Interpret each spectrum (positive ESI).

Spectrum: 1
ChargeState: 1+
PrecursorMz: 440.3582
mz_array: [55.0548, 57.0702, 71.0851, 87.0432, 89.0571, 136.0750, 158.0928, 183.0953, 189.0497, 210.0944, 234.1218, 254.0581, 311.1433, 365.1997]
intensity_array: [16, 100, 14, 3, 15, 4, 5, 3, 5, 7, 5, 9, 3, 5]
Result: C22H50NO7+; most likely C22H46O7 as [M+NH4]+. No structure assigned. Class: Organooxygen compounds. Confidence 0.82. Eluted at 2.3 min.
Structure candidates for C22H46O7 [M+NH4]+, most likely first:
- CCCCCCCCCCOCCOCCOCCOCCOCCOCCO 0.50
- not listed 0.50
Peak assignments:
- m/z 55.0548 C4H7+
- m/z 57.0702 C4H9+
- m/z 71.0851 C5H11+
- m/z 210.0944 C7H16NO6+

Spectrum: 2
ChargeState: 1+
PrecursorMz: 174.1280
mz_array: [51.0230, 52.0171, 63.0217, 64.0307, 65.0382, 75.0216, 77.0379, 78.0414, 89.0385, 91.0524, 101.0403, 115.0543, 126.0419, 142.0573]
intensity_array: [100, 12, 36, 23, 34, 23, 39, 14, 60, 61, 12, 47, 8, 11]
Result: [M+H]+ of C12H15N; best candidate, uncertain: 2,2,4-Trimethyl-1,2-dihydroquinoline, CC1=CC(C)(C)Nc2ccccc21. Confidence 0.55. Eluted at 2.4 min.
Structure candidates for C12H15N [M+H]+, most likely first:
- 2,2,4-Trimethyl-1,2-dihydroquinoline, CC1=CC(C)(C)Nc2ccccc21 0.55
- not listed 0.45
Peak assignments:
- m/z 51.0230 C4H3+
- m/z 52.0171 C3H2N+
- m/z 63.0217 C5H3+
- m/z 65.0382 C5H5+
- m/z 77.0379 C6H5+
- m/z 89.0385 C7H5+
- m/z 91.0524 C7H7+
- m/z 115.0543 C9H7+

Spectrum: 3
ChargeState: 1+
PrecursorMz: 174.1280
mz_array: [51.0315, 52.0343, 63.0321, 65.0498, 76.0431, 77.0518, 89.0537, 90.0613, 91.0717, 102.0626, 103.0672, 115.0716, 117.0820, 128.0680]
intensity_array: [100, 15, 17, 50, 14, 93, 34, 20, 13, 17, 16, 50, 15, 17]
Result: The ion is C12H16N+. This scan alone may not settle the call. Much of the strong signal is not assigned to this ion. Eluted at 2.5 min.

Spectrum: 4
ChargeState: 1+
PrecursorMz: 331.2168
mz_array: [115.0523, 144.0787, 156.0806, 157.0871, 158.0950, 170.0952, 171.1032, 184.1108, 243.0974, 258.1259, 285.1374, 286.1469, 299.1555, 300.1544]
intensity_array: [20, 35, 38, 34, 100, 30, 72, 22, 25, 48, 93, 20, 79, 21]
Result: [M]+ of C23H27N2; best candidate, uncertain: CN1C(=CC2=[N+](C)c3ccccc3C2(C)C)C(C)(C)c2ccccc21. Confidence 0.60. Eluted at 2.5 min.
Structure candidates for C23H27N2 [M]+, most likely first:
- CN1C(=CC2=[N+](C)c3ccccc3C2(C)C)C(C)(C)c2ccccc21 0.60
- not listed 0.40
Peak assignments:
- m/z 115.0523 C9H7+
- m/z 144.0787 C10H10N+
- m/z 156.0806 C11H10N+
- m/z 158.0950 C11H12N+
- m/z 170.0952 C12H12N+
- m/z 184.1108 C13H14N+
- m/z 258.1259 C19H16N+

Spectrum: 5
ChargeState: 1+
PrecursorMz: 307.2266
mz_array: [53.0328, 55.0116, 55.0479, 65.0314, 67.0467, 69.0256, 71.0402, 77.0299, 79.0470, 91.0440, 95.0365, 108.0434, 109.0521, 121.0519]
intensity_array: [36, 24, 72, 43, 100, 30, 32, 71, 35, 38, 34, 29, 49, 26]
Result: The ion is C19H31O3+. This scan alone may not settle the call. Much of the strong signal is not assigned to this ion. Eluted at 2.3 min.

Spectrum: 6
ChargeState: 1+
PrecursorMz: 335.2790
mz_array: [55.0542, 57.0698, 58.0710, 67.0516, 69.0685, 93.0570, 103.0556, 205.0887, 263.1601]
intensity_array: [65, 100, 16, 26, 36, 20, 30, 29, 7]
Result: C18H39O5+; most likely C18H38O5 as [M+H]+. No structure assigned. Class: Organooxygen compounds. This scan alone may not settle the call. Confidence 0.92. Eluted at 2.4 min.
Structure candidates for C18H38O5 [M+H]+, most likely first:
- 2-[2-[2-(2-decoxyethoxy)ethoxy]ethoxy]ethanol, CCCCCCCCCCOCCOCCOCCOCCO 0.42
- 2-[2-[2-[2-(3-methylnonoxy)ethoxy]ethoxy]ethoxy]ethanol, CCCCCCC(C)CCOCCOCCOCCOCCO 0.05
- not listed 0.53
Peak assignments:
- m/z 55.0542 C4H7+
- m/z 57.0698 C4H9+
- m/z 69.0685 C5H9+

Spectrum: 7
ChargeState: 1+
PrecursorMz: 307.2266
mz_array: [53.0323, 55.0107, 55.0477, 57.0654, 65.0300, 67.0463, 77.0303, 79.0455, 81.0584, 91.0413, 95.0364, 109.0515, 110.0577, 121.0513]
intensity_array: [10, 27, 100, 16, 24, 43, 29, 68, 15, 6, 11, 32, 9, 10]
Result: The ion is C19H31O3+. This scan alone may not settle the call. Much of the strong signal is not assigned to this ion. Eluted at 2.3 min.

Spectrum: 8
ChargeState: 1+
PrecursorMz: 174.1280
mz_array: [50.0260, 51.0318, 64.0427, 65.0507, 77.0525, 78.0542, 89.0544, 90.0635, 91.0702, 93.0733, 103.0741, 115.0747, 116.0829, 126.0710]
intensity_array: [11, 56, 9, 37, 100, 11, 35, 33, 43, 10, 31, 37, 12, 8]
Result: The ion is C12H16N+. This scan alone may not settle the call. Much of the strong signal is not assigned to this ion. Eluted at 2.5 min.

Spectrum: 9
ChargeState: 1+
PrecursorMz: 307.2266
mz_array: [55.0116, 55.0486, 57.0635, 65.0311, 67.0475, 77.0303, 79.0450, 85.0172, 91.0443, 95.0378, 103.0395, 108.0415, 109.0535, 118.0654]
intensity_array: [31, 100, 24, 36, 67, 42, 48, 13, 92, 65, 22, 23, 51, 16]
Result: The ion is C19H31O3+. This scan alone may not settle the call. Much of the strong signal is not assigned to this ion. Eluted at 2.3 min.

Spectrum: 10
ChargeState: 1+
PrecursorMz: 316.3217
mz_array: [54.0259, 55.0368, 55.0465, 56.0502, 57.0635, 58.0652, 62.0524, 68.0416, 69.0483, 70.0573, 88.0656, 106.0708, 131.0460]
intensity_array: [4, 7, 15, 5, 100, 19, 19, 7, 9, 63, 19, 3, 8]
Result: Ion formula probably C19H42NO2+. This scan alone may not settle the call. Much of the strong signal is not assigned to this ion. Eluted at 2.3 min.

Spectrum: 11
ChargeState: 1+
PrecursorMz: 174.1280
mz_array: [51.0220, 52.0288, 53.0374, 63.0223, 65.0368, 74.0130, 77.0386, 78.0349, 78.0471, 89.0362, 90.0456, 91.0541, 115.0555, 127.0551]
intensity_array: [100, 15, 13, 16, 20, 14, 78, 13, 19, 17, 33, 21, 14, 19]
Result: [M+H]+ of C12H15N; best candidate, uncertain: 2,2,4-Trimethyl-1,2-dihydroquinoline, CC1=CC(C)(C)Nc2ccccc21. Confidence 0.55. Eluted at 2.4 min.
Structure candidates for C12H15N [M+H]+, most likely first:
- 2,2,4-Trimethyl-1,2-dihydroquinoline, CC1=CC(C)(C)Nc2ccccc21 0.55
- not listed 0.45
Peak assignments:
- m/z 51.0220 C4H3+
- m/z 53.0374 C4H5+
- m/z 63.0223 C5H3+
- m/z 65.0368 C5H5+
- m/z 77.0386 C6H5+
- m/z 78.0349 C5H4N+
- m/z 91.0541 C7H7+

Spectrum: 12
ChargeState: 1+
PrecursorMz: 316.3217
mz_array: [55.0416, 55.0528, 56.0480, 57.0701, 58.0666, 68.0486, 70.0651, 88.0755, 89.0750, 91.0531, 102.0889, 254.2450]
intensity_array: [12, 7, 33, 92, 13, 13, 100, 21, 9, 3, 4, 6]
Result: [M+H]+ of C19H41NO2; a weak lead is 2-[2-hydroxyethyl(pentadecyl)amino]ethanol, CCCCCCCCCCCCCCCN(CCO)CCO or something close to it. Class: Organonitrogen compounds. Confidence 0.55. Eluted at 2.3 min.
Structure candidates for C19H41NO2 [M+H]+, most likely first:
- 2-[2-hydroxyethyl(pentadecyl)amino]ethanol, CCCCCCCCCCCCCCCN(CCO)CCO 0.55
- not listed 0.45
Peak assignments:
- m/z 55.0528 C4H7+
- m/z 56.0480 C3H6N+
- m/z 57.0701 C4H9+
- m/z 58.0666 C3H8N+
- m/z 68.0486 C4H6N+
- m/z 70.0651 C4H8N+
- m/z 88.0755 C4H10NO+
- m/z 254.2450 C16H32NO+

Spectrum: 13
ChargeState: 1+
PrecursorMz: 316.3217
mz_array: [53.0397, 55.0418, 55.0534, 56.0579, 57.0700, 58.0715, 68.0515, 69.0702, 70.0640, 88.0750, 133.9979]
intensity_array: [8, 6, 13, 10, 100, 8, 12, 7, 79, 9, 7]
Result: [M+H]+ of C19H41NO2; a weak lead is 2-[2-hydroxyethyl(pentadecyl)amino]ethanol, CCCCCCCCCCCCCCCN(CCO)CCO or something close to it. Class: Organonitrogen compounds. Confidence 0.56. Eluted at 2.3 min.
Structure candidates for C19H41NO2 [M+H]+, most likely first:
- 2-[2-hydroxyethyl(pentadecyl)amino]ethanol, CCCCCCCCCCCCCCCN(CCO)CCO 0.56
- not listed 0.44
Peak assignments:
- m/z 53.0397 C4H5+
- m/z 55.0534 C4H7+
- m/z 57.0700 C4H9+
- m/z 69.0702 C5H9+
- m/z 70.0640 C4H8N+
- m/z 88.0750 C4H10NO+

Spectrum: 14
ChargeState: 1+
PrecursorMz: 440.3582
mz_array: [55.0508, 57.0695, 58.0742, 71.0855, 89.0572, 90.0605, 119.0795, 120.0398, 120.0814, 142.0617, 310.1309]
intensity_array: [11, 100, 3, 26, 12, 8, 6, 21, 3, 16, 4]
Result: C22H50NO7+; most likely C22H46O7 as [M+NH4]+. No structure assigned. Confidence 0.82. Eluted at 2.3 min.
Structure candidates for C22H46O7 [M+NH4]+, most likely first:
- CCCCCCCCCCOCCOCCOCCOCCOCCOCCO 0.50
- not listed 0.50
Peak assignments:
- m/z 57.0695 C4H9+
- m/z 71.0855 C5H11+

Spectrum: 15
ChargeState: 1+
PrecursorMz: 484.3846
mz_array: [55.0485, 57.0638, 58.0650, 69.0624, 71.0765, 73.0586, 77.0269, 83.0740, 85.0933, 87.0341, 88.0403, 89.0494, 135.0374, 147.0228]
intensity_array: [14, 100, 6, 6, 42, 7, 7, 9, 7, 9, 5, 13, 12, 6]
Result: Ion formula probably C24H54NO8+. This scan alone may not settle the call. Much of the strong signal is not assigned to this ion. Eluted at 2.3 min.

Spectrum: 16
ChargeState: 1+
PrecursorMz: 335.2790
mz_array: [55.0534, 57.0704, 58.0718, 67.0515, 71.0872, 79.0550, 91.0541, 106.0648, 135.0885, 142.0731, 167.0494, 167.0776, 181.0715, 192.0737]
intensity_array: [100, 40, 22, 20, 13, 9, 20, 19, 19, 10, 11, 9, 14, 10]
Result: C18H39O5+; most likely C18H38O5 as [M+H]+. No structure assigned. This scan alone may not settle the call. Confidence 0.92. Eluted at 2.4 min.
Structure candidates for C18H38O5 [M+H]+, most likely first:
- 2-[2-[2-(2-decoxyethoxy)ethoxy]ethoxy]ethanol, CCCCCCCCCCOCCOCCOCCOCCO 0.42
- 2-[2-[2-[2-(3-methylnonoxy)ethoxy]ethoxy]ethoxy]ethanol, CCCCCCC(C)CCOCCOCCOCCOCCO 0.05
- not listed 0.53
Peak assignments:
- m/z 55.0534 C4H7+
- m/z 57.0704 C4H9+
- m/z 79.0550 C6H7+
- m/z 91.0541 C7H7+

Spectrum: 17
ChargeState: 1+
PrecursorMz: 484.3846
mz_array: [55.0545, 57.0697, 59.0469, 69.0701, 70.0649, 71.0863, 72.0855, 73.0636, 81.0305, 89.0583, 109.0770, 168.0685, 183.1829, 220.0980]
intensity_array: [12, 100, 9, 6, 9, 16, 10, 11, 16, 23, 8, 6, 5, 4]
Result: C24H54NO8+; most likely C24H50O8 as [M+NH4]+. No structure assigned. Class: Organooxygen compounds. Confidence 0.87. Eluted at 2.3 min.
Structure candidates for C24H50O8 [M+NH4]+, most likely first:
- CCCCCCCCCCOCCOCCOCCOCCOCCOCCOCCO 0.50
- CC(C)CCCCCCCOCCOCCOCCOCCOCCOCCOCCO 0.05
- CCCCCCCCOCCOCCOCCOCCOCCOCCOCCOCC 0.04
- not listed 0.41
Peak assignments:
- m/z 55.0545 C4H7+
- m/z 57.0697 C4H9+
- m/z 69.0701 C5H9+
- m/z 71.0863 C5H11+
- m/z 73.0636 C4H9O+
- m/z 89.0583 C4H9O2+

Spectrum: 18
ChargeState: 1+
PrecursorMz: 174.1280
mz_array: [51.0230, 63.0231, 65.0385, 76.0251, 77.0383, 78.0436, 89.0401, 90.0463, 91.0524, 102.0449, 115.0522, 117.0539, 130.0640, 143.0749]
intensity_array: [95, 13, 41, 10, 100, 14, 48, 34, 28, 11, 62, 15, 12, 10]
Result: [M+H]+ of C12H15N; best candidate, uncertain: 2,2,4-Trimethyl-1,2-dihydroquinoline, CC1=CC(C)(C)Nc2ccccc21. Confidence 0.55. Eluted at 2.5 min.
Structure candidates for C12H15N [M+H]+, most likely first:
- 2,2,4-Trimethyl-1,2-dihydroquinoline, CC1=CC(C)(C)Nc2ccccc21 0.55
- not listed 0.45
Peak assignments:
- m/z 51.0230 C4H3+
- m/z 63.0231 C5H3+
- m/z 65.0385 C5H5+
- m/z 77.0383 C6H5+
- m/z 91.0524 C7H7+
- m/z 115.0522 C9H7+
- m/z 130.0640 C9H8N+

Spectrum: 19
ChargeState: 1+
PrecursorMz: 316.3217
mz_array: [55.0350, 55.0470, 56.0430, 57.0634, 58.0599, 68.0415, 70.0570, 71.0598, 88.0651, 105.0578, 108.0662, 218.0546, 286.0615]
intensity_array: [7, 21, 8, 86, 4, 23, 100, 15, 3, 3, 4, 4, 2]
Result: Ion formula probably C19H42NO2+. This scan alone may not settle the call. Much of the strong signal is not assigned to this ion. Eluted at 2.3 min.

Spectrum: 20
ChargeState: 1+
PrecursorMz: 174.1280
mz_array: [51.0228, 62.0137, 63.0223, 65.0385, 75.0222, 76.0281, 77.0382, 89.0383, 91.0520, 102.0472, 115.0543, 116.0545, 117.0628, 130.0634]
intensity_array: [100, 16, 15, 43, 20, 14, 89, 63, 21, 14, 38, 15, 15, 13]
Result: [M+H]+ of C12H15N; best candidate, uncertain: 2,2,4-Trimethyl-1,2-dihydroquinoline, CC1=CC(C)(C)Nc2ccccc21. Confidence 0.55. Eluted at 2.5 min.
Structure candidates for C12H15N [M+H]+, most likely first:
- 2,2,4-Trimethyl-1,2-dihydroquinoline, CC1=CC(C)(C)Nc2ccccc21 0.55
- not listed 0.45
Peak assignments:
- m/z 51.0228 C4H3+
- m/z 63.0223 C5H3+
- m/z 65.0385 C5H5+
- m/z 77.0382 C6H5+
- m/z 89.0383 C7H5+
- m/z 115.0543 C9H7+
- m/z 130.0634 C9H8N+

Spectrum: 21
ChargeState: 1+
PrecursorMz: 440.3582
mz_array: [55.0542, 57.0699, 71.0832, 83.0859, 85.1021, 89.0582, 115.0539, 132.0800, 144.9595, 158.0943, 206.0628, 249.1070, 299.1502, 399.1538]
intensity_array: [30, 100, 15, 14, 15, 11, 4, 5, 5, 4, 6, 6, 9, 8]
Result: C22H50NO7+; most likely C22H46O7 as [M+NH4]+. No structure assigned. Class: Organooxygen compounds. Confidence 0.82. Eluted at 2.3 min.
Structure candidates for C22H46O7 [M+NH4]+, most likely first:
- CCCCCCCCCCOCCOCCOCCOCCOCCOCCO 0.50
- not listed 0.50
Peak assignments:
- m/z 55.0542 C4H7+
- m/z 57.0699 C4H9+
- m/z 83.0859 C6H11+
- m/z 85.1021 C6H13+
- m/z 89.0582 C4H9O2+

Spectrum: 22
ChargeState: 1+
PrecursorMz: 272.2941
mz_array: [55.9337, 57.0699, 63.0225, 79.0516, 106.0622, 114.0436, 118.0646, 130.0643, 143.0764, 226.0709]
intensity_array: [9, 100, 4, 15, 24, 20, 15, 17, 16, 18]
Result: Ion formula probably C17H38NO+. This scan alone may not settle the call. Eluted at 2.3 min.

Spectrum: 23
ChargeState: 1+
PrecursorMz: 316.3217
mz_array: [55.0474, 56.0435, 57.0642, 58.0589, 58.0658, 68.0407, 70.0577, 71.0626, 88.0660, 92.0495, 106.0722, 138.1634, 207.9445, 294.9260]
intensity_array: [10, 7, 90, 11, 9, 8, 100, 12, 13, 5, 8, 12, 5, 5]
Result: Ion formula probably C19H42NO2+. This scan alone may not settle the call. Much of the strong signal is not assigned to this ion. Eluted at 2.3 min.

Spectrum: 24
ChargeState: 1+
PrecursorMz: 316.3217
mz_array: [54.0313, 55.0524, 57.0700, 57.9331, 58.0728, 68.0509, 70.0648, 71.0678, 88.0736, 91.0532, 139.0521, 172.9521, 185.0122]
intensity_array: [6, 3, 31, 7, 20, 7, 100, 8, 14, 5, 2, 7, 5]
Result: [M+H]+ of C19H41NO2; a weak lead is 2-[2-hydroxyethyl(pentadecyl)amino]ethanol, CCCCCCCCCCCCCCCN(CCO)CCO or something close to it. This scan alone may not settle the call. Confidence 0.51. Eluted at 2.3 min.
Structure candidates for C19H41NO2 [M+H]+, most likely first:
- 2-[2-hydroxyethyl(pentadecyl)amino]ethanol, CCCCCCCCCCCCCCCN(CCO)CCO 0.51
- not listed 0.49
Peak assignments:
- m/z 57.0700 C4H9+
- m/z 70.0648 C4H8N+

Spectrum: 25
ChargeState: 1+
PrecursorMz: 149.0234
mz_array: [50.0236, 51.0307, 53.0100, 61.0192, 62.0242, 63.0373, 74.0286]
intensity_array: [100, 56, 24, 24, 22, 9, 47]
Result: Ion formula probably C8H5O3+. Much of the strong signal is not assigned to this ion. Eluted at 2.5 min.

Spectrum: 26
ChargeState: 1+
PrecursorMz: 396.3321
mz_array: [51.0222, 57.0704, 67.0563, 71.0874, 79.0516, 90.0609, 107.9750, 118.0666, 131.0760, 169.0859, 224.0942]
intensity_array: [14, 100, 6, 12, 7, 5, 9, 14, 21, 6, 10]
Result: C20H46NO6+; most likely C20H42O6 as [M+NH4]+. No structure assigned. Class: Organooxygen compounds. This scan alone may not settle the call. Confidence 0.72. Eluted at 2.4 min.
Structure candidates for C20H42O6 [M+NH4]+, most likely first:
- 2-[2-[2-[2-(2-decoxyethoxy)ethoxy]ethoxy]ethoxy]ethanol, CCCCCCCCCCOCCOCCOCCOCCOCCO 0.27
- CCCCCCC(C)CCOCCOCCOCCOCCOCCO 0.04
- not listed 0.69
Peak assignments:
- m/z 51.0222 C4H3+
- m/z 57.0704 C4H9+
- m/z 169.0859 C9H13O3+

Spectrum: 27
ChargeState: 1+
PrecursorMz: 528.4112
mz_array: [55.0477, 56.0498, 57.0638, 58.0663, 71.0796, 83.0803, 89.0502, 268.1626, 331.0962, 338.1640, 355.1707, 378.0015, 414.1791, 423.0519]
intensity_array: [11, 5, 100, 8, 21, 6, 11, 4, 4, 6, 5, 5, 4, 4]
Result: Ion formula probably C26H58NO9+. This scan alone may not settle the call. Much of the strong signal is not assigned to this ion. Eluted at 2.3 min.

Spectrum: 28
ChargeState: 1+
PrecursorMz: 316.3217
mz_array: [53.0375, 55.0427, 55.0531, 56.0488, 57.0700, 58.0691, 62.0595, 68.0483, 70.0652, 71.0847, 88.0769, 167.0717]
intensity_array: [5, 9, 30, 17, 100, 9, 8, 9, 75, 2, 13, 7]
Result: [M+H]+ of C19H41NO2; a weak lead is 2-[2-hydroxyethyl(pentadecyl)amino]ethanol, CCCCCCCCCCCCCCCN(CCO)CCO or something close to it. Confidence 0.56. Eluted at 2.3 min.
Structure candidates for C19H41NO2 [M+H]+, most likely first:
- 2-[2-hydroxyethyl(pentadecyl)amino]ethanol, CCCCCCCCCCCCCCCN(CCO)CCO 0.56
- not listed 0.44
Peak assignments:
- m/z 53.0375 C4H5+
- m/z 55.0531 C4H7+
- m/z 56.0488 C3H6N+
- m/z 57.0700 C4H9+
- m/z 62.0595 C2H8NO+
- m/z 68.0483 C4H6N+
- m/z 70.0652 C4H8N+
- m/z 88.0769 C4H10NO+

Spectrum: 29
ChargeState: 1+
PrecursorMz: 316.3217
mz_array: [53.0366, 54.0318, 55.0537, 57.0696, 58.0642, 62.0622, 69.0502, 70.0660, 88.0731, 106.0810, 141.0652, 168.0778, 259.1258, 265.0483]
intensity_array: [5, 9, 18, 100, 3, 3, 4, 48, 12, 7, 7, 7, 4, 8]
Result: The ion is C19H42NO2+. This scan alone may not settle the call. Confidence 0.97. Eluted at 2.3 min.
Peak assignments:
- m/z 55.0537 C4H7+
- m/z 57.0696 C4H9+

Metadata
Organism: Antarctic bacteria
Instrument: Agilent QTOF
Study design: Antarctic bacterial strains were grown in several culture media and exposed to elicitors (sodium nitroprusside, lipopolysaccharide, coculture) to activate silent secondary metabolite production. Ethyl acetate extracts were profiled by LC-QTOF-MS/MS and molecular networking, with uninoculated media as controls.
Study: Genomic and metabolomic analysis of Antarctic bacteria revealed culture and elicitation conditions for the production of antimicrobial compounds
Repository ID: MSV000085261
